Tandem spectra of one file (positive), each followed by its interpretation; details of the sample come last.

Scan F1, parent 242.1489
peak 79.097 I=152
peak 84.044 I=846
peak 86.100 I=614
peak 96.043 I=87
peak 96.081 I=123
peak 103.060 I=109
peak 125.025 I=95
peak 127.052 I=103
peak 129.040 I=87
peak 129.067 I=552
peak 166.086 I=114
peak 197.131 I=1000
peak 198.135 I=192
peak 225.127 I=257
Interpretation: The ion is C11H20N3O3+. Much of the strong signal is not assigned to this ion. Retention time: 1.5 min.

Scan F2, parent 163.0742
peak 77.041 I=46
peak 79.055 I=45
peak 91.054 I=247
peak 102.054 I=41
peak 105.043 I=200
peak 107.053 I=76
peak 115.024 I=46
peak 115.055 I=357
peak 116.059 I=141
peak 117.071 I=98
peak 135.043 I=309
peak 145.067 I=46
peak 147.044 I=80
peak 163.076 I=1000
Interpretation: Tentative composition C10H11O2+. Retention time: 2.2 min.
Ranked candidates for C10H10O2 [M+H]+: 0.14 Dayaolingzhilactone B, CC=CC=Cc1cccc(=O)o1; 0.05 Cinnamyl formate, O=COCC=Cc1ccccc1; 0.05 Alternapyran, CC1C=Cc2c(O)cccc2O1; 0.76 something else
Annotated peaks: 79.055 C6H7+; 91.054 C7H7+; 115.055 C9H7+; 117.071 C9H9+; 135.043 C8H7O2+; 145.067 C10H9O+; 147.044 C9H7O2+; 163.076 C10H11O2+ precursor

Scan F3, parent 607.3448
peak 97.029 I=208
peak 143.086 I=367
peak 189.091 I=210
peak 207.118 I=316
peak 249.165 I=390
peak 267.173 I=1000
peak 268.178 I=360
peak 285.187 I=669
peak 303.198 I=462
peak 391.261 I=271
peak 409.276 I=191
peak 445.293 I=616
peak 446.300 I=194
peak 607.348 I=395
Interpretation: Ion C33H51O10+, likely [M+H]+ of C33H50O10; structure open. Class: Steroids and steroid derivatives. Retention time: 2.3 min.
Ranked candidates: 0.20 C=C(CCC1=C(C)C2C(CC3C4CC=C5CC(O)CC(O)C5(C)C4C(O)CC32C)O1)COC1OC(CO)C(O)C(O)C1O as [M+H]+; 0.04 C=C(CCC1(O)OC2CC3C4CC=C5CC(O)CC(O)C5(C)C4C(O)CC3(C)C2C1C)COC1OC(CO)C(O)C(O)C1O as [M+H-H2O]+; 0.76 something else
Annotated peaks: 97.029 C5H5O2+; 143.086 C11H11+; 189.091 C12H13O2+; 207.118 C16H15+; 249.165 C19H21+; 267.173 C19H23O+; 285.187 C19H25O2+; 303.198 C19H27O3+; 445.293 C27H41O5+; 607.348 C33H51O10+ precursor

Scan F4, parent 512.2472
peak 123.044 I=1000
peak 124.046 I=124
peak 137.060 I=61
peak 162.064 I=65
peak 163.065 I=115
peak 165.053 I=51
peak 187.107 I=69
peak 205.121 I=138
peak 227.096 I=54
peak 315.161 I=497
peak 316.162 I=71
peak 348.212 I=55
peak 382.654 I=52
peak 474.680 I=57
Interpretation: Likely OCC1OC(OC(CCCCc2ccc(O)c(O)c2)CCc2ccc(O)c(O)c2)C(O)C(O)C1O or a close isomer (C25H34O10, [M+NH4]+). Class: Diarylheptanoids. Retention time: 2.4 min.
Ranked candidates for C25H34O10 [M+NH4]+: 0.12 OCC1OC(OC(CCCCc2ccc(O)c(O)c2)CCc2ccc(O)c(O)c2)C(O)C(O)C1O; 0.88 something else
Annotated peaks: 123.044 C7H7O2+; 137.060 C8H9O2+; 165.053 C9H9O3+; 205.121 C13H17O2+; 315.161 C19H23O4+

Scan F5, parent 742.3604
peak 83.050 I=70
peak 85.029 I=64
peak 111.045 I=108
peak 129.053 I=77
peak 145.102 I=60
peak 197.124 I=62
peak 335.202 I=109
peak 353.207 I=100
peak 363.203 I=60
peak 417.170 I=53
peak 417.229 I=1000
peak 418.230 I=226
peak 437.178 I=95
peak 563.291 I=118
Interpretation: Likely Hellebrin, CC1OC(OC2CCC3(C=O)C4CCC5(C)C(c6ccc(=O)oc6)CCC5(O)C4CCC3(O)C2)C(O)C(O)C1OC1OC(CO)C(O)C(O)C1O or a close isomer (C36H52O15, [M+NH4]+). Class: Steroids and steroid derivatives. Retention time: 2.4 min.
Ranked candidates for C36H52O15 [M+NH4]+: 0.50 Hellebrin, CC1OC(OC2CCC3(C=O)C4CCC5(C)C(c6ccc(=O)oc6)CCC5(O)C4CCC3(O)C2)C(O)C(O)C1OC1OC(CO)C(O)C(O)C1O; 0.09 CC1OC(OC2C(CO)OC(OC3CCC4(C=O)C5CCC6(C)C(c7ccc(=O)oc7)CCC6(O)C5CCC4(O)C3)C(O)C2O)C(O)C(O)C1O; 0.07 CC1OC(OC2CC(C=O)C3C(CCC4C3CCC3(C)C(c5ccc(=O)oc5)CCC43O)C2O)C(O)C(O)C1OC1OC(CO)C(O)C(O)C1O; 0.04 CC1OC(OC2CCC3(C=O)C4CCC5(C)C(c6ccc(=O)oc6)CCC5(O)C4CCC3(O)C2)C(OC2OC(CO)C(O)C(O)C2O)C(O)C1O; 0.04 CC1OC(OCC2OC(OC3CCC4(C=O)C5CCC6(C)C(c7ccc(=O)oc7)CCC6(O)C5CCC4(O)C3)C(O)C(O)C2O)C(O)C(O)C1O; 0.26 something else
Annotated peaks: 83.050 C5H7O+; 85.029 C4H5O2+; 111.045 C6H7O2+; 145.102 C11H13+; 335.202 C23H27O2+; 363.203 C17H31O8+; 437.178 C22H29O9+

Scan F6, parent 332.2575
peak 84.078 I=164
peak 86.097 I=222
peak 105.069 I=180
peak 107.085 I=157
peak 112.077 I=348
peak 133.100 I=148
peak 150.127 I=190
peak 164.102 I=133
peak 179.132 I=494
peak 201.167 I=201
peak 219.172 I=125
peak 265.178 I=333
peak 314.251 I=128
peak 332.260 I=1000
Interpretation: Tentative composition C21H34NO2+. Retention time: 4.0 min.
Annotated peaks: 86.097 C5H12N+; 105.069 C8H9+; 107.085 C8H11+; 112.077 C6H10NO+; 133.100 C10H13+; 150.127 C10H16N+; 219.172 C15H23O+; 314.251 C21H32NO+; 332.260 C21H34NO2+ precursor

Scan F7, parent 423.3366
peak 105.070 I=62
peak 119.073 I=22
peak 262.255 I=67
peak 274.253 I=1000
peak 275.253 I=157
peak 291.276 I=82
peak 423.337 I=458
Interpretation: Tentative composition C28H43N2O+. Retention time: 4.0 min.
Annotated peaks: 105.070 C8H9+; 262.255 C18H32N+; 274.253 C19H32N+; 291.276 C19H35N2+; 423.337 C28H43N2O+ precursor

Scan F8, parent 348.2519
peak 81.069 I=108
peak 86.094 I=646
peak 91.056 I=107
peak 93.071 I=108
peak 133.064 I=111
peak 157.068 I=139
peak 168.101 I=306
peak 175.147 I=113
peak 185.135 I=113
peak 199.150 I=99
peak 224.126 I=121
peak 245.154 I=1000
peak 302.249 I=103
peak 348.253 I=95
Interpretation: Tentative composition C21H34NO3+. Retention time: 4.0 min.
Annotated peaks: 81.069 C6H9+; 93.071 C7H9+; 133.064 C9H9O+; 168.101 C9H14NO2+; 175.147 C13H19+; 199.150 C15H19+; 224.126 C12H18NO3+; 245.154 C16H21O2+; 302.249 C20H32NO+; 348.253 C21H34NO3+ precursor

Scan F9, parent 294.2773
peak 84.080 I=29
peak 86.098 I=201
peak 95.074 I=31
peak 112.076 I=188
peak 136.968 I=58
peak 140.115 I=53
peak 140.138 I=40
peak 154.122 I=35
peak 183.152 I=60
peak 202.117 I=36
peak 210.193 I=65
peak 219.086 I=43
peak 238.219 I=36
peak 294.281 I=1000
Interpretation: Tentative composition C19H36NO+. This scan alone may not settle the call. Retention time: 4.6 min.
Annotated peaks: 84.080 C5H10N+; 86.098 C5H12N+; 112.076 C6H10NO+; 154.122 C9H16NO+; 294.281 C19H36NO+ precursor

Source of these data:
MS platform: Maxis II HD Bruker q-TOF
Study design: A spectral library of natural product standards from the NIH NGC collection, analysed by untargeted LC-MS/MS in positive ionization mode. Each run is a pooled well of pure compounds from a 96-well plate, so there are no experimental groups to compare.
Run type: standard
Material: 4,5-dihydroxy-10-methyloxecane-2,7-dione
Data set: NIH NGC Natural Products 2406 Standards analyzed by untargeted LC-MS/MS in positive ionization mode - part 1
